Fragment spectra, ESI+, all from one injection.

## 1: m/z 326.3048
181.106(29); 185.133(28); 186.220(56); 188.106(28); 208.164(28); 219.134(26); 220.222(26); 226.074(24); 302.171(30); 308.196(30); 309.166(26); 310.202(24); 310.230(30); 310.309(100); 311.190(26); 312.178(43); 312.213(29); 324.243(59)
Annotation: The ion is C20H40NO2+. RT 449 s.

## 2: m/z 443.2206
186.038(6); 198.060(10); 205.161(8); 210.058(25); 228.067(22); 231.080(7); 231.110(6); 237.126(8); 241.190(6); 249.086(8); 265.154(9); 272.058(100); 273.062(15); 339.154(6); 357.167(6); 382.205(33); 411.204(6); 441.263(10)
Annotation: Candidate ion formulas, none certain: C21H35N2O6S+ (score 0.30, explains 75%). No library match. RT 435 s.

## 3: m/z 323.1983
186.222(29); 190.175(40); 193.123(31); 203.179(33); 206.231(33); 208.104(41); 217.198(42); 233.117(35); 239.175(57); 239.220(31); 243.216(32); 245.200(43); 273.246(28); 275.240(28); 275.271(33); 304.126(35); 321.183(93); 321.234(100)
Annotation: The ion is C20H28NaO2+. This ion alone may not settle the call. RT 450 s.

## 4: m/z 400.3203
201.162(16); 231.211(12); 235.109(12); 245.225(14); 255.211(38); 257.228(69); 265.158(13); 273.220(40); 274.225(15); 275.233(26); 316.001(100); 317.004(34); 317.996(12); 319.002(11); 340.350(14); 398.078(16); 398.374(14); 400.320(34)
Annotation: Ion formula probably C26H42NO2+. Some main peaks are unassigned, so the spectrum may be mixed. RT 442 s.

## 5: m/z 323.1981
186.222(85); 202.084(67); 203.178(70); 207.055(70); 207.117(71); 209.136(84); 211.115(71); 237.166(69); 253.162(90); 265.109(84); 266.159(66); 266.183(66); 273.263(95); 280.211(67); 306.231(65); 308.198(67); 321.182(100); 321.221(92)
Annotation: Ion formula probably C20H28NaO2+. Some main peaks are unassigned, so the spectrum may be mixed. RT 451 s.

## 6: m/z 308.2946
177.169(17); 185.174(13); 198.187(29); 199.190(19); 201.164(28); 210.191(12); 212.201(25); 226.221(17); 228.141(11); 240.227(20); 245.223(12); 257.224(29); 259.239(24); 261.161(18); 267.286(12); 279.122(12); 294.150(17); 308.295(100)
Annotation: Ion formula probably C20H38NO+. This scan alone may not settle the call. Some main peaks are unassigned, so the spectrum may be mixed. RT 419 s.

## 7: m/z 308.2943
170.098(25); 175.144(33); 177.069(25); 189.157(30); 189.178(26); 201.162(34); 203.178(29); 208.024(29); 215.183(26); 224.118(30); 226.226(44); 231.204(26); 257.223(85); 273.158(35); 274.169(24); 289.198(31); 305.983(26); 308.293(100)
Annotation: Ion formula probably C20H38NO+. This scan alone may not settle the call. Some main peaks are unassigned, so the spectrum may be mixed. RT 415 s.

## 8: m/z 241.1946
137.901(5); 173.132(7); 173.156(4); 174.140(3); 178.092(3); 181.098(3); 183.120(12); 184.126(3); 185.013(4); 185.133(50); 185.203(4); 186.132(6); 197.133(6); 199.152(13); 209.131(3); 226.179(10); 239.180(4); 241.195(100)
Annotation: Ion formula probably C18H25+. RT 435 s.
Peaks: 173.132: C13H17+ (loss of C5H8) | 185.133: C14H17+ (loss of C4H8) | 197.133: C15H17+ (loss of C3H8) | 241.195: C18H25+ (precursor)

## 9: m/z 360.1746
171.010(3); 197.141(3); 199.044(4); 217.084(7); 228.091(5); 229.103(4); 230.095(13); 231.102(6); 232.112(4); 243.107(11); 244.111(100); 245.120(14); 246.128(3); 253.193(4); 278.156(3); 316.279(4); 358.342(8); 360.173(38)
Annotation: Ion formula probably C27H22N+. This ion alone may not settle the call. RT 420 s.

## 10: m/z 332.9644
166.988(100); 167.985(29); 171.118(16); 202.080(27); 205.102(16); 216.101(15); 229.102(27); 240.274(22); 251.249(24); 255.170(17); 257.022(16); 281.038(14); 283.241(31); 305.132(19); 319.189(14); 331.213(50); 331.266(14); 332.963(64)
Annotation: Reads as inorganic or metal-containing ion. This scan alone may not settle the call. RT 440 s.

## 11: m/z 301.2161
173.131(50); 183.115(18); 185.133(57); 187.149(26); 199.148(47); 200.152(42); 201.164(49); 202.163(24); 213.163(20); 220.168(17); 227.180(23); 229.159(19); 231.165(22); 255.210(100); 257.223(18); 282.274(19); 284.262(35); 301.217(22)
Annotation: The ion is C20H29O2+. Some main peaks are unassigned, so the spectrum may be mixed. RT 449 s.

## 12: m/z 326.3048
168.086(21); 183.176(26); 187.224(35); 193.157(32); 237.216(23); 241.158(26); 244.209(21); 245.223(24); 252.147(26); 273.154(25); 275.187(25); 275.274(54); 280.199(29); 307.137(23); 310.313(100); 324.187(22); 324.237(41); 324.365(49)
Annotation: Ion formula probably C20H40NO2+. Some main peaks are unassigned, so the spectrum may be mixed. RT 454 s.

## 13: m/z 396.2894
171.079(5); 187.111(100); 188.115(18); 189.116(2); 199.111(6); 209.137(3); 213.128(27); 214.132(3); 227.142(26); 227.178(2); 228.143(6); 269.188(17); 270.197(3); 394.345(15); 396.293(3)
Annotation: Ion formula probably C26H38NO2+. This scan alone may not settle the call. RT 438 s.
Peaks: 187.111: C13H15O+ | 199.111: C14H15O+ | 213.128: C15H17O+ | 227.142: C16H19O+ | 396.293: C26H38NO2+ (precursor)

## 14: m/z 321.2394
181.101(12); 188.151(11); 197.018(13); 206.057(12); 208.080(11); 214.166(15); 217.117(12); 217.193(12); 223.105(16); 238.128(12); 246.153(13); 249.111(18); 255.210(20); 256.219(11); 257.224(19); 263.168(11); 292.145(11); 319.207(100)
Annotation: Precursor loses CH2O2 + H2O to 257.224. Formula: undetermined. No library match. RT 413 s.

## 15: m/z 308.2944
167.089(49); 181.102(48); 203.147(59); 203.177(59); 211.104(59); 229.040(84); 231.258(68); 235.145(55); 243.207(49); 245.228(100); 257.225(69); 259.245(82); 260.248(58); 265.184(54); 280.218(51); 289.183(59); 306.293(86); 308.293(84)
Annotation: Ion formula probably C20H38NO+. Some main peaks are unassigned, so the spectrum may be mixed. RT 412 s.

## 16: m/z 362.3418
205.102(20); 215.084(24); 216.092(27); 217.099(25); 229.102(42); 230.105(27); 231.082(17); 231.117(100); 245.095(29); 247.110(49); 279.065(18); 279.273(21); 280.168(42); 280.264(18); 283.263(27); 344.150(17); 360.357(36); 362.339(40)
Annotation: Ion formula probably C24H44NO+. This scan alone may not settle the call. Some main peaks are unassigned, so the spectrum may be mixed. RT 450 s.

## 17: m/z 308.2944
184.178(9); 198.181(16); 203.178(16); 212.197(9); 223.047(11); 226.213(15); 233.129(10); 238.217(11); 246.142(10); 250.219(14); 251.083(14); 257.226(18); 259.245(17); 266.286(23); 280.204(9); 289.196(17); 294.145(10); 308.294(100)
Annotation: Ion formula probably C20H38NO+. This scan alone may not settle the call. RT 418 s.

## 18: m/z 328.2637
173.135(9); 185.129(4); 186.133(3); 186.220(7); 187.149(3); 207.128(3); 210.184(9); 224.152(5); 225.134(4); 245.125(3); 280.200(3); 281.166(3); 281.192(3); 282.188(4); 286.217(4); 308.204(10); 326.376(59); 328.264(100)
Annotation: Ion formula probably C22H34NO+. This scan alone may not settle the call. RT 451 s.

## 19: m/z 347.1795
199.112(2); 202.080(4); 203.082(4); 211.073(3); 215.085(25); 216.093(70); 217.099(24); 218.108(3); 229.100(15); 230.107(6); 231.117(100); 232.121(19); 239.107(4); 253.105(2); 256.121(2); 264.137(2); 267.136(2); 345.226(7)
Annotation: Candidate ion formulas, none certain: C19H27N2O2S+ (score 0.08, explains 83%). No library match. RT 443 s.

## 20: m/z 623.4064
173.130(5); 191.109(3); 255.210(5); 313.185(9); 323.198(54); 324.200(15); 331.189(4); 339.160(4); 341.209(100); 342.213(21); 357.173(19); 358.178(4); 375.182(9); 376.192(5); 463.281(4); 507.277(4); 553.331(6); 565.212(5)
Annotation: The ion is C40H56NaO4+. This scan alone may not settle the call. RT 435 s.
Peaks: 255.210: C19H27+ | 323.198: C20H28NaO2+ | 463.281: C28H40NaO4+ | 553.331: C35H46NaO4+ (loss of C5H10)

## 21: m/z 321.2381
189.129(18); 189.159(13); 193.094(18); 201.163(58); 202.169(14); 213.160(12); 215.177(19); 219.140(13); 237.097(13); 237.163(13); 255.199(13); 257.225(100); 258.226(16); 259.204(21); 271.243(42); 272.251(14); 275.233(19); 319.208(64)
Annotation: Precursor loses CH2O2 to 275.233. Formula: undetermined. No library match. RT 426 s.

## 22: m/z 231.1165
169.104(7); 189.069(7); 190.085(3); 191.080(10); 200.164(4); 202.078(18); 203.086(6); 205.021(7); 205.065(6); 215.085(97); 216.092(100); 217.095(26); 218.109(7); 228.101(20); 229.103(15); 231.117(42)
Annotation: Ion formula probably C18H15+. The call may need more than this one scan. RT 418 s.
Peaks: 189.069: C15H9+ (loss of C3H6) | 202.078: C16H10+• | 215.085: C17H11+ (loss of CH4) | 216.092: C17H12+• | 231.117: C18H15+ (precursor)

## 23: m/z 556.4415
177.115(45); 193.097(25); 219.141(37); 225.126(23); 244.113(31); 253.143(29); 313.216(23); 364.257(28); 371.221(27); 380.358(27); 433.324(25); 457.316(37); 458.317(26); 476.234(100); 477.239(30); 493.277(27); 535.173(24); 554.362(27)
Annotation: Ion formula probably C28H62NO9+. Some main peaks are unassigned, so the spectrum may be mixed. RT 437 s.

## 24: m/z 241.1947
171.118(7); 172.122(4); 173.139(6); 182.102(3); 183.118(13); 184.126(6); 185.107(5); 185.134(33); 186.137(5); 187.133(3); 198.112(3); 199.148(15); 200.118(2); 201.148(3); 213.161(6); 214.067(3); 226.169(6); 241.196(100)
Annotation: The ion is C18H25+. This scan alone may not settle the call. RT 436 s.

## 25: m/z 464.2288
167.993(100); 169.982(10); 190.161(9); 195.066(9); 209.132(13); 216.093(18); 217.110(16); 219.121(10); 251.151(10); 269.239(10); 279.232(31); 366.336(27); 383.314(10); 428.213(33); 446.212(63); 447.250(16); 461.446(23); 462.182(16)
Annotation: Ion formula probably C24H34NO8+. This scan alone may not settle the call. RT 453 s.

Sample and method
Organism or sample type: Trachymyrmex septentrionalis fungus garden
Acquired on: maXis
Study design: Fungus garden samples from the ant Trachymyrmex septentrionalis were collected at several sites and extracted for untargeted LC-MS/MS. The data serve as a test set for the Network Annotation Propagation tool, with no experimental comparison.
Run details: material: fungus garden; extract: dichloromethane/methanol; method: C18 reversed phase, ESI, maXis Q-TOF
Study: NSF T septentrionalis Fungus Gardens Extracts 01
